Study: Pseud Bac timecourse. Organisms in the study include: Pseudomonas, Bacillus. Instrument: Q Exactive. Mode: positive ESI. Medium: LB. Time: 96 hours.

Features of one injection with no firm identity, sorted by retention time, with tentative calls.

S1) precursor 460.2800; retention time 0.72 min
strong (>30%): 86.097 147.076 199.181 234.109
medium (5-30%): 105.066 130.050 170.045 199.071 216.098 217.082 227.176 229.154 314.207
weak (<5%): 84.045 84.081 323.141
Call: Best ion formula, uncertain: C21H44NNaO6P+. This spectrum alone may not be enough to confirm it.

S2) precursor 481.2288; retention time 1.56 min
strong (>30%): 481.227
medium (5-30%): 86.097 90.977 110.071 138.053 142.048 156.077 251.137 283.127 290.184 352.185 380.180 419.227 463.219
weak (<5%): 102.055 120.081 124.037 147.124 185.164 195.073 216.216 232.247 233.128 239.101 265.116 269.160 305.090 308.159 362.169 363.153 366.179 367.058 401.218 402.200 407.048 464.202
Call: Losses from the precursor: H2O to 463.219, C5H7NO3 to 352.185. Ranked ion formulas (unconfirmed): C22H33N4O8+ (score 0.52, explains 91%). The first would be C22H32N4O8 as [M+H]+. Assuming C22H33N4O8+: peaks explained: 464.202 C22H30N3O8+, 463.219 C22H31N4O7+, 380.180 C18H26N3O6+, 352.185 C17H26N3O5+, 233.128 C13H17N2O2+, 195.073 C4H11N4O5+, 185.164 C10H21N2O+, 156.077 C6H10N3O2+, 147.124 C5H15N4O+, 120.081 C8H10N+, 110.071 C5H8N3+, 102.055 C4H8NO2+, 86.097 C5H12N+.

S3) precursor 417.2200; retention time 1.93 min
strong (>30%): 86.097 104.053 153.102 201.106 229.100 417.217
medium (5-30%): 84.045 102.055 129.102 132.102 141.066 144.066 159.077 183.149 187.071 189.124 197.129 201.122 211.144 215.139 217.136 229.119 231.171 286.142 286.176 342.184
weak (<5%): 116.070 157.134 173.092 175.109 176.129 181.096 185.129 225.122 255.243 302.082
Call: Low-mass fragments fit 153.102 C8H13N2O+, 144.066 C6H10NO3+, 141.066 C6H9N2O2+, 132.102 C6H14NO2+, 102.055 C4H8NO2+, 86.097 C5H12N+, 84.045 C4H6NO+. Ranked ion formulas (unconfirmed): C23H33N2O3S+ (score 0.10, explains 81%).

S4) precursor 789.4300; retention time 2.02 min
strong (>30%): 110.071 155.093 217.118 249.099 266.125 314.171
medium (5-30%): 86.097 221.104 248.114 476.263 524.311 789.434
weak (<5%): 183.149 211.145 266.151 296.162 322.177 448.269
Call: Best ion formula, uncertain: C36H57N10O10+. (p = 0.68).
Peak assignments: 86.097: C5H12N+; 110.071: C5H8N3+; 155.093: C6H11N4O+; 217.118: C9H17N2O4+; 221.104: C10H13N4O2+; 248.114: C11H14N5O2+; 249.099: C11H13N4O3+; 296.162: C15H18N7+; 314.171: C14H24N3O5+; 789.434: C36H57N10O10+ (precursor)
Chance of each structure for C36H56N10O10 [M+H]+: CC(C)CC(NC(=O)C1CCCN1C(=O)C(CCC(N)=O)NC(=O)C(N)Cc1cnc[nH]1)C(=O)N1CCCC1C(=O)N1CCCC1C(=O)NC(C(=O)O)C(C)O (in silico), p=8%; CCC(C)C(NC(=O)C1CCCN1C(=O)C(CCC(N)=O)NC(=O)C(N)Cc1cnc[nH]1)C(=O)N1CCCC1C(=O)N1CCCC1C(=O)NC(C(=O)O)C(C)O (in silico), p=3%; something else, p=89%

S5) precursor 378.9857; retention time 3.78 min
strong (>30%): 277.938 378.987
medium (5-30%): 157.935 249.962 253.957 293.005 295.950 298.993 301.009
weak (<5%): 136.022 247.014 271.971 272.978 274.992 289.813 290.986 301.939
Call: Ranked ion formulas (unconfirmed): C14H12BrN4O2S+ (score 0.67, explains 88%). The first would be C14H11BrN4O2S as [M+H]+. Assuming C14H12BrN4O2S+: fragment formulas: 301.009 C13H10BrN4+, 298.993 C13H8BrN4+, 295.950 C10H7BrN3OS+, 277.938 C10H5BrN3S+, 274.992 C11H8BrN4+, 272.978 C11H6BrN4+, 271.971 C13H7BrNO+, 253.957 C8H5BrN3O2+, 157.935 C3HBrN3+, 136.022 C7H6NS+.

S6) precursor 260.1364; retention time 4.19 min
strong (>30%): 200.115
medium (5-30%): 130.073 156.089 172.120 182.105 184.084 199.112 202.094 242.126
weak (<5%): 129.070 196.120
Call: Best ion formula, uncertain: C16H19O3+. What was isolated is the M+1 isotope of that ion.

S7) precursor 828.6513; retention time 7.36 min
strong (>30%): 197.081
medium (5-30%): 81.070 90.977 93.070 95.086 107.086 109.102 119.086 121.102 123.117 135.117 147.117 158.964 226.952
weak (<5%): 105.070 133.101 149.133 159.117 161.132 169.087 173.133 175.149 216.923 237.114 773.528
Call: Best ion formula, uncertain: C54H86NO5+. (p = 0.74).
Peak assignments: 81.070: C6H9+; 93.070: C7H9+; 95.086: C7H11+; 107.086: C8H11+; 109.102: C8H13+; 119.086: C9H11+; 121.102: C9H13+; 123.117: C9H15+; 135.117: C10H15+; 147.117: C11H15+; 149.133: C11H17+; 159.117: C12H15+; 161.132: C12H17+; 173.133: C13H17+; 197.081: C10H13O4+
